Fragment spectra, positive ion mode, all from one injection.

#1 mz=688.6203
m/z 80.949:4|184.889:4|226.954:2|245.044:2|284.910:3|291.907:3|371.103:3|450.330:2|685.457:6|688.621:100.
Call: Ion formula C42H83NNaO4+; adduct and structure open. Another ion of the same compound would help confirm this. RT 6.7 min.

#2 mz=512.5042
m/z 175.150:4|228.229:8|242.843:4|256.264:100 "C16H34NO+"|257.270:12|283.265:54|284.265:20|311.297:7|469.323:4|512.501:46 "precursor".
Call: Ion formula C32H66NO3+; adduct and structure open. A better scan would help confirm this. RT 6.7 min.

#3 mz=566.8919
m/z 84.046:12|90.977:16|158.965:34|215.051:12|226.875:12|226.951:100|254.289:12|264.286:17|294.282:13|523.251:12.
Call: Likely inorganic or metal-containing ion. A better scan would help confirm this. RT 6.8 min.

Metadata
Sample origin: Cutibacterium acnes
Mass spectrometer: maXis
Study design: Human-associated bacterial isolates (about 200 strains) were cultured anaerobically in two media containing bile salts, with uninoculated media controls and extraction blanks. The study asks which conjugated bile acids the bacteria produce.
This injection: material: bacterial culture; method: polar C18 reverse phase, positive ESI, maXis Q-ToF; extract: methanol; time: 72 h anaerobic incubation; strain: Propionibacterium acnes HL043PA2; medium: fecal culture medium with bile salts
Data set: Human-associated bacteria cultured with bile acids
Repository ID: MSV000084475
